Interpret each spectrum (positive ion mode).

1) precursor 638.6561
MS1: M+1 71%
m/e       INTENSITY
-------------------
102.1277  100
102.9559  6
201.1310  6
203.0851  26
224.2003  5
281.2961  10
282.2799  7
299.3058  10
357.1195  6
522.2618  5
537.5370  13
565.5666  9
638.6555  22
Ranked ion formulas (unconfirmed): C40H84N3O2+ (62% of fragment height). RT 653 s. Energy setting: 21.

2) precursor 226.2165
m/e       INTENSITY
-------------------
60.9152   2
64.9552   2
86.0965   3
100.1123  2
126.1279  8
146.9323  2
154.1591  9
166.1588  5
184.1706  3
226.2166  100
Ion formula probably C14H28NO+. RT 653 s. Energy setting: 21.
Peaks:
  86.0965 C5H12N+ (loss of C9H16O)
  100.1123 C6H14N+ (loss of C8H14O)
  126.1279 C8H16N+ (loss of C6H12O)
  154.1591 C10H20N+ (loss of C4H8O)
  166.1588 C11H20N+ (loss of C3H8O)
  226.2166 precursor

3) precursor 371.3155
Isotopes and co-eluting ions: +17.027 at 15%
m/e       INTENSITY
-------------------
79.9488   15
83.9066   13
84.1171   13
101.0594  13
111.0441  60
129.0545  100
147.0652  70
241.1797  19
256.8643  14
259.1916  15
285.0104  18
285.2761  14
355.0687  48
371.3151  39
Likely Di(2-ethylhexyl) adipate, CCCCC(CC)COC(=O)CCCCC(=O)OCC(CC)CCCC (C22H42O4, [M+H]+). Class: Fatty Acyls. RT 654 s. Energy setting: 21.
Peaks:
  101.0594 C5H9O2+
  111.0441 C6H7O2+
  129.0545 C6H9O3+
  147.0652 C6H11O4+
  241.1797 C14H25O3+ (*C(=O)CCCCC(=O)OCC(CC)CCCC)
  371.3151 precursor
Candidates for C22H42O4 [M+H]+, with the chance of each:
  Di(2-ethylhexyl) adipate, CCCCC(CC)COC(=O)CCCCC(=O)OCC(CC)CCCC, p=72%
  Dioctyl adipate, CCCCCCCCOC(=O)CCCCC(=O)OCCCCCCCC, p=7%
  something else, p=21%

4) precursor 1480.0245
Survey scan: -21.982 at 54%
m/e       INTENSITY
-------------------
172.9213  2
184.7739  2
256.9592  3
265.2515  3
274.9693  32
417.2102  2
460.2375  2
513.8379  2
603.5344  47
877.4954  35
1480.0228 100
Ion formula probably C81H150NaO17P2+. This scan alone may not settle the call. RT 655 s. Energy setting: 21.

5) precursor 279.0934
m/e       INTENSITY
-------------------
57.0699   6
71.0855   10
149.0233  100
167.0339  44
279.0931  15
No annotation. The spectrum may be mixed. RT 655 s. Energy setting: 21.

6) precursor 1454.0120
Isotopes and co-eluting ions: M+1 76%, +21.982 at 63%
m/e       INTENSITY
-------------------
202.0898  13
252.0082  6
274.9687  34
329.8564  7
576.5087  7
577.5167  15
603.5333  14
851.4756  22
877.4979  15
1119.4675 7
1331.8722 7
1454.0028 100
Ion formula probably C79H148NaO17P2+. This ion alone may not settle the call. RT 655 s. Energy setting: 21.

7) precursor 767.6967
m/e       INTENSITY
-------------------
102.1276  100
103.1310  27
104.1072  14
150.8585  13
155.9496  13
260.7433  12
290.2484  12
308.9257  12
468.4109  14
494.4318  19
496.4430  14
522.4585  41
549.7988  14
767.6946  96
Ion formula probably C47H92NO6+. What was isolated is the M+1 isotope of that ion. RT 656 s. Energy setting: 21.

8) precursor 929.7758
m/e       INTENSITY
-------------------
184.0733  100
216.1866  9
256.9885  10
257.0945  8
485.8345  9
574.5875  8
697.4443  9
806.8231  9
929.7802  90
Probably PC 46:1, C54H106NO8P, as [M+H]+. What was isolated is the M+1 isotope of that ion. RT 658 s. Energy setting: 21.

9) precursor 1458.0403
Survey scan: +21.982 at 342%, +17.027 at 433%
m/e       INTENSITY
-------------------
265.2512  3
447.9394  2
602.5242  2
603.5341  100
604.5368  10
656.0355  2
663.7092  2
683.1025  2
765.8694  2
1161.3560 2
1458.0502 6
Ion formula probably C81H151O17P2+. Some main peaks are unassigned, so the spectrum may be mixed. RT 658 s. Energy setting: 21.

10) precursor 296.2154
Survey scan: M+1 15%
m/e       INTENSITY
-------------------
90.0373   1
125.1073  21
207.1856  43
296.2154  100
Ranked ion formulas (unconfirmed): C16H30N3S+ (80% of fragment height). Top candidate: [M+H]+ of C16H29N3S. Under C16H30N3S+: peaks explained: 207.1856 C13H23N2+, 125.1073 C7H13N2+. RT 658 s. Energy setting: 21.

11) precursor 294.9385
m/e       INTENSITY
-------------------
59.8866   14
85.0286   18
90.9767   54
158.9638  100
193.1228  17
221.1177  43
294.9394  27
Reads as inorganic or metal-containing ion. RT 658 s. Energy setting: 21.

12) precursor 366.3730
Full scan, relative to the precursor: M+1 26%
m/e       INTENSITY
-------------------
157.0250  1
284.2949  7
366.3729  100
Composition C24H48NO+; not identified further. This scan alone may not settle the call. RT 660 s. Energy setting: 21.
Peaks:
  284.2949 C18H38NO+ (loss of C6H10)
  366.3729 precursor

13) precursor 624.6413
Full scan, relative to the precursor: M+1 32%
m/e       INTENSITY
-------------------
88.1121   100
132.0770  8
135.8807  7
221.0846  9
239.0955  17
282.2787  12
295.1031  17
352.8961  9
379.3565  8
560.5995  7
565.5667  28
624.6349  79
Ranked ion formulas (unconfirmed): C39H82N3O2+ (55% of fragment height). Neutral losses: C3H9N to 565.5667. RT 660 s. Energy setting: 21.

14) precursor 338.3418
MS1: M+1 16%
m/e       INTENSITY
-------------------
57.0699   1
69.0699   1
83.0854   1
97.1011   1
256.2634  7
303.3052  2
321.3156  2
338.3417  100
Ion C22H44NO+, likely [M+H]+ of C22H43NO; structure open. RT 662 s. Energy setting: 21.
Peaks:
  57.0699 C4H9+
  69.0699 C5H9+
  83.0854 C6H11+
  97.1011 C7H13+
  256.2634 C16H34NO+ (loss of C6H10)
  303.3052 C22H39+ (loss of H2O + NH3)
  321.3156 C22H41O+ (loss of NH3)
  338.3417 precursor
Candidates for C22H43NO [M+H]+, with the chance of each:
  N-cyclohexylhexadecanamide, CCCCCCCCCCCCCCCC(=O)NC1CCCCC1, p=11%
  something else, p=89%

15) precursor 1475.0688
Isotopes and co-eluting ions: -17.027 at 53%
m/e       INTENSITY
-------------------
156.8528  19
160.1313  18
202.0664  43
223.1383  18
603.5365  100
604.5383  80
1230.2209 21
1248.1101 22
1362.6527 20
Ion formula probably C81H154NO17P2+. Some main peaks are unassigned, so the spectrum may be mixed. RT 663 s. Energy setting: 21.

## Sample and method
Sample origin: Homo sapiens; human cytomegalovirus
Instrument: Thermo Orbitrap Exploris 240
Sample metadata: time: 72 hours post infection; treatment: HCMV infection with vehicle (water); strain: primary human foreskin fibroblasts (HFF); method: positive mode, reversed phase C18; material: cultured primary fibroblast cells; chromatography: Reversed phase; Phenomenex Kinetex C18 (100 x 2.1mm,2.6um)
Dataset: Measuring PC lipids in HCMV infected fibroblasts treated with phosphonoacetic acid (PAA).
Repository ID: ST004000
